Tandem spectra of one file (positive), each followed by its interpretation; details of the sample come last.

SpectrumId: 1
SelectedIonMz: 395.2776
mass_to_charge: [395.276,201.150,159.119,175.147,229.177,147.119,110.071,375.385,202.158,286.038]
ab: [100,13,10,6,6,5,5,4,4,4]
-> Small ions: 110.071 C5H8N3+. Retention 7.5 min.

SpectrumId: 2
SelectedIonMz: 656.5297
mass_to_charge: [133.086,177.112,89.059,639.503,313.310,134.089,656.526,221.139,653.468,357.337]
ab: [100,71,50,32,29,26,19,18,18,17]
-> Tentatively CCCCCCCCCCCCCCCCOCCOCCOCCOCCOCCOCCOCCOCCOCCO or a related isomer (C34H70O10, [M+NH4]+). Class: Organooxygen compounds. Retention 7.8 min.
Peak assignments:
  656.526: C34H74NO10+ (precursor)
  639.503: C34H71O10+
  357.337: C22H45O3+
  313.310: C20H41O2+
Chance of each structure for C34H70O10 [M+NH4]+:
  CCCCCCCCCCCCCCCCOCCOCCOCCOCCOCCOCCOCCOCCOCCO 0.43
  other 0.57

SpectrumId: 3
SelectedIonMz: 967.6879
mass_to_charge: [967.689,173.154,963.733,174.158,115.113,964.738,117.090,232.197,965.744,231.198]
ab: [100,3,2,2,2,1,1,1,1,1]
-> Small ions: 115.113 C7H15O+. Retention 7.8 min.

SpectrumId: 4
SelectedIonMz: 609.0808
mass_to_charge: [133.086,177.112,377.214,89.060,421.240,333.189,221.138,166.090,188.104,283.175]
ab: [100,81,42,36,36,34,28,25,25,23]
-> Small ions: 89.060 C4H9O2+. Retention 7.9 min.

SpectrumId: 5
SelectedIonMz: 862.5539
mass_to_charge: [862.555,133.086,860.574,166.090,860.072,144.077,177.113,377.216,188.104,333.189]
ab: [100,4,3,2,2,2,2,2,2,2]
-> Small ions: 144.077 C5H10N3O2+. Retention 7.9 min.

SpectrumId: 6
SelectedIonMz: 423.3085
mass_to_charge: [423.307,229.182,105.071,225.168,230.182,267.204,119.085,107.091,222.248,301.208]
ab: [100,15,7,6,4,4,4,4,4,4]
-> Small ions: 119.085 C9H11+, 105.071 C8H9+. Retention 8.0 min.

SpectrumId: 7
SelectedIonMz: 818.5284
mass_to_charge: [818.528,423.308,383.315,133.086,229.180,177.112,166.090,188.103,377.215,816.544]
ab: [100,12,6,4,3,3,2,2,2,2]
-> No annotation. Retention 8.0 min.

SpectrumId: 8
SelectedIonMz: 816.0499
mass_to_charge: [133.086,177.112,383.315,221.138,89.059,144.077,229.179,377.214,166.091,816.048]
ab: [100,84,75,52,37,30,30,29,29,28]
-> Small ions: 89.059 C4H9O2+. Retention 8.0 min.

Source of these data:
Species: Homo sapiens
Instrument: maXis
Study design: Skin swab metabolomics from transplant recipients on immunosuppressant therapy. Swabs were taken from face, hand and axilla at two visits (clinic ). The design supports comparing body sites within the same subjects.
Side: Left
Method: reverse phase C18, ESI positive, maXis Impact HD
Clinical group: transplant recipients, chronic illness
Time: lab visit
Treatment: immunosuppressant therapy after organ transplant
Material: face skin swab
Extract: methanol 100%
Title: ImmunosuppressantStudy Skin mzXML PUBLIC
